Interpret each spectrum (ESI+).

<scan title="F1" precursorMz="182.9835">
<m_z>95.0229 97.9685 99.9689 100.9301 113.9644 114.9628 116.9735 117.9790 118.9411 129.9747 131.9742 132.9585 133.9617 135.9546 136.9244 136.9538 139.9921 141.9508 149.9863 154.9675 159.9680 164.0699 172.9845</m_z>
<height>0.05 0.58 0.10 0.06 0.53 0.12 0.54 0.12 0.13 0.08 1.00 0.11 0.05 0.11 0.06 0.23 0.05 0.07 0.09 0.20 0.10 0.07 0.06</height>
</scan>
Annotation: Likely inorganic or metal-containing ion. RT = 13.3 min

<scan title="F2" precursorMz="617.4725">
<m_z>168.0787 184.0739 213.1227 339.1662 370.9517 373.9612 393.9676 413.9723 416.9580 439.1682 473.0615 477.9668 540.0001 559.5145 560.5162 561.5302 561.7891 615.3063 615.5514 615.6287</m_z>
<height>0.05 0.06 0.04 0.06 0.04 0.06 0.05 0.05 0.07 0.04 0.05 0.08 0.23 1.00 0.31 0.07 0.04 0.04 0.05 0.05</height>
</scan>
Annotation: Ion formula probably C36H66NaO6+. This spectrum alone may not be enough to confirm it. Much of the strong signal is not assigned to this ion. RT = 10.3 min

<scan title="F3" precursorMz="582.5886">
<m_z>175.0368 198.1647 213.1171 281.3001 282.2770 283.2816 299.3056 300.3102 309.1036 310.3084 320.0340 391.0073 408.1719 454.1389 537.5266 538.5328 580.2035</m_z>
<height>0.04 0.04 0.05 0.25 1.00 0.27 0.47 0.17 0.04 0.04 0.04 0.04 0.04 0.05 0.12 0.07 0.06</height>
<ion>"" "" "" "" "C18H36NO+" "" "C18H39N2O+" "" "" "C20H40NO+" "" "" "" "" "" "" ""</ion>
</scan>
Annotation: Tentatively N-[2-(hexadecanoylamino)ethyl]octadecanamide, CCCCCCCCCCCCCCCCCC(=O)NCCNC(=O)CCCCCCCCCCCCCCC or a related isomer (C36H72N2O2, [M+NH4]+). RT = 11.7 min.
Candidates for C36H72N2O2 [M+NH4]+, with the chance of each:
0.41 N-[2-(hexadecanoylamino)ethyl]octadecanamide, CCCCCCCCCCCCCCCCCC(=O)NCCNC(=O)CCCCCCCCCCCCCCC
0.59 not listed

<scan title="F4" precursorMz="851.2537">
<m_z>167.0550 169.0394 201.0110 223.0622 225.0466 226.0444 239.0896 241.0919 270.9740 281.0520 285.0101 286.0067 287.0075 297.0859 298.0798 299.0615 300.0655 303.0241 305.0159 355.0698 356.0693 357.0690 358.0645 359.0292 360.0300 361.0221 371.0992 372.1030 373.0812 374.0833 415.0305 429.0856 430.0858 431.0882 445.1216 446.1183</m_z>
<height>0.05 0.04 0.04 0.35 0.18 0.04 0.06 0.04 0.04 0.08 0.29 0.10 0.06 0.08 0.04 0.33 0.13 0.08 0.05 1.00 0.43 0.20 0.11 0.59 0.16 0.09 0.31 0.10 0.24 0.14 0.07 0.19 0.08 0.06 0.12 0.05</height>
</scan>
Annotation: Likely siloxane background ion. RT = 11.7 min

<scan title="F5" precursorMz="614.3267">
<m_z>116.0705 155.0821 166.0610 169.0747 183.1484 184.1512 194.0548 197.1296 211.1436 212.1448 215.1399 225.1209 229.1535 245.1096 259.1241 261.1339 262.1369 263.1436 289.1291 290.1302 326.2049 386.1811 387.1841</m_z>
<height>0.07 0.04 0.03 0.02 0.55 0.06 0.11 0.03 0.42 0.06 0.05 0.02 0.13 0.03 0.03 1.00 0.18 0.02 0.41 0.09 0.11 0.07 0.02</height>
<ion>"C5H10NO2+" "" "" "" "C10H19N2O+" "" "C8H8N3O3+" "" "C11H19N2O2+" "" "" "" "C11H21N2O3+" "" "" "" "" "" "C14H17N4O3+" "" "" "C19H24N5O4+" ""</ion>
</scan>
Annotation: Ion formula probably C30H44N7O7+. RT = 6.2 min

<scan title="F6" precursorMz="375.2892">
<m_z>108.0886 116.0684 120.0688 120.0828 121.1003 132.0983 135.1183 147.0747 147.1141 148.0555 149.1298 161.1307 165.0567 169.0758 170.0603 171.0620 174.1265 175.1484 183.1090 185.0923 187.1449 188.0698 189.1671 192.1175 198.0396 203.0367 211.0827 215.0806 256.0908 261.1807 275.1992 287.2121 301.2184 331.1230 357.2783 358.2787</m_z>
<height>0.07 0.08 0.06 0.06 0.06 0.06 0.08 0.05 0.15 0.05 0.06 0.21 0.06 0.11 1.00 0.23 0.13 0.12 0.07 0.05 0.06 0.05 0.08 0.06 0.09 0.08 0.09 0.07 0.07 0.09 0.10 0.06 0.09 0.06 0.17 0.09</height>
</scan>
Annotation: Ion formula probably C24H39O3+. Much of the strong signal is not assigned to this ion. RT = 7.4 min

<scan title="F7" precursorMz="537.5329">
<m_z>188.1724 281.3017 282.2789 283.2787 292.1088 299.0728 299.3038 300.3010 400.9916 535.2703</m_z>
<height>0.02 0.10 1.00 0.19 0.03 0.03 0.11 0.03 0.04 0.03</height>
<ion>"" "" "C18H36NO+" "" "" "" "C18H39N2O+" "" "" ""</ion>
</scan>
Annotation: Tentatively N-[2-(hexadecanoylamino)ethyl]hexadecanamide, CCCCCCCCCCCCCCCC(=O)NCCNC(=O)CCCCCCCCCCCCCCC or a related isomer (C34H68N2O2, [M+H]+). Likely class: Fatty Acyls. A better scan would help confirm this. RT = 12.1 min.
Candidates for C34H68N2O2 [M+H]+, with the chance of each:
0.62 N-[2-(hexadecanoylamino)ethyl]hexadecanamide, CCCCCCCCCCCCCCCC(=O)NCCNC(=O)CCCCCCCCCCCCCCC
0.38 not listed

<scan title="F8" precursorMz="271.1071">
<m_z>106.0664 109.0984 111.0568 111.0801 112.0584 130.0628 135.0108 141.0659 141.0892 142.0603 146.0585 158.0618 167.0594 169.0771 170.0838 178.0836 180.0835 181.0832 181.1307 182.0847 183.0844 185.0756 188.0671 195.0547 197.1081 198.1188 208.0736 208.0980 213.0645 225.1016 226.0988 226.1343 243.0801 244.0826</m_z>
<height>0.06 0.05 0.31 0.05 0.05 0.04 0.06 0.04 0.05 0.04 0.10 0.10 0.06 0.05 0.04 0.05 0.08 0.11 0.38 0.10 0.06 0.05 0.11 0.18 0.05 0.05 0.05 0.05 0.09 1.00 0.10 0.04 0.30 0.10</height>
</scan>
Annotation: C15H15N2O3+; most likely C15H14N2O3 as [M+H]+. No structure assigned. Much of the strong signal is not assigned to this ion. RT = 6.9 min

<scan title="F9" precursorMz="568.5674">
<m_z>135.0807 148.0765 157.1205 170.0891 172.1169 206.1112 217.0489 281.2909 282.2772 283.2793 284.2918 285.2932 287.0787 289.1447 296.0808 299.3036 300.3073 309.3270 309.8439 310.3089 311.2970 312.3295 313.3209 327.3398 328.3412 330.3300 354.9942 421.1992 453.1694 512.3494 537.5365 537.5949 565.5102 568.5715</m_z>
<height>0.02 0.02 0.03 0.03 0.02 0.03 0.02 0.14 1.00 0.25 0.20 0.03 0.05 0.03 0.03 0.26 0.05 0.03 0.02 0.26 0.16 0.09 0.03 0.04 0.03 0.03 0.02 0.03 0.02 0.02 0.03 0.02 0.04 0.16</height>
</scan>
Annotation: Formula candidates: C36H74NO3+, score 0.11. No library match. RT = 10.5 min

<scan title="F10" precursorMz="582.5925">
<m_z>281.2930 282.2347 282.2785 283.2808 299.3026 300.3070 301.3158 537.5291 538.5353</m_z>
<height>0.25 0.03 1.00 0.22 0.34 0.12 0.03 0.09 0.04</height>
<ion>"C18H37N2+" "" "C18H36NO+" "" "" "" "" "" ""</ion>
</scan>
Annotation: Tentatively N-[2-(hexadecanoylamino)ethyl]octadecanamide, CCCCCCCCCCCCCCCCCC(=O)NCCNC(=O)CCCCCCCCCCCCCCC or a related isomer (C36H72N2O2, [M+NH4]+). RT = 11.2 min.
Candidates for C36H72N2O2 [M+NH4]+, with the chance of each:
0.59 N-[2-(hexadecanoylamino)ethyl]octadecanamide, CCCCCCCCCCCCCCCCCC(=O)NCCNC(=O)CCCCCCCCCCCCCCC
0.41 not listed

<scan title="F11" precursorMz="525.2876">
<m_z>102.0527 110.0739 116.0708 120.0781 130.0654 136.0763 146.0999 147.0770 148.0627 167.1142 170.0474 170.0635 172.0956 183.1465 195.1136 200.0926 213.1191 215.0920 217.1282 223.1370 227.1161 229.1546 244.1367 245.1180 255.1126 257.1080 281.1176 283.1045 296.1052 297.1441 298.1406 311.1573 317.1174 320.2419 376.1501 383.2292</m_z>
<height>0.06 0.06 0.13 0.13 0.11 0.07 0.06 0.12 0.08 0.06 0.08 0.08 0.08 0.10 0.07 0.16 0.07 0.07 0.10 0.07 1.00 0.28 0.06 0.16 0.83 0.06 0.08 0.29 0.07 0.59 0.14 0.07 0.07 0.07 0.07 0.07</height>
<ion>"" "" "C5H10NO2+" "" "C9H8N+" "" "" "C5H11N2O3+" "" "C4H15N4O3+" "" "" "C8H14NO3+" "" "" "C12H12N2O+•" "C5H17N4O5+" "" "C8H17N4O3+" "" "C14H15N2O+" "C11H21N2O3+" "" "C15H17O3+" "C15H15N2O2+" "" "C18H17O3+" "" "" "C14H21N2O5+" "" "" "" "C16H34NO5+" "" ""</ion>
</scan>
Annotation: Ion formula probably C25H41N4O8+. RT = 6.5 min

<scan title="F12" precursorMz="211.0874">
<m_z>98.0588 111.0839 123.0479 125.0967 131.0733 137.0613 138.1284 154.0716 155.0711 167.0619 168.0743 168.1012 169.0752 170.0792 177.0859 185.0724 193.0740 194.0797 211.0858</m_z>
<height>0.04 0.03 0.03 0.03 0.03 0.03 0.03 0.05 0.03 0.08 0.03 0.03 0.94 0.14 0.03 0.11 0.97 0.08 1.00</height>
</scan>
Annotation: The ion is C13H11N2O+. A better scan would help confirm this. RT = 7.3 min

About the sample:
Source: Staphylococcus aureus
MS platform: maXis
Study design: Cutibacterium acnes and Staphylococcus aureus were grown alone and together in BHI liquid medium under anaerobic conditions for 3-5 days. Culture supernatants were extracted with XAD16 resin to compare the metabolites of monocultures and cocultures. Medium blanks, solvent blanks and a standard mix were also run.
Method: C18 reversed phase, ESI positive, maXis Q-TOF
Material: culture supernatant XAD16 extract
Strain: JE2
Setting: anaerobic culture
Treatment: monoculture
Medium: BHI liquid medium
Data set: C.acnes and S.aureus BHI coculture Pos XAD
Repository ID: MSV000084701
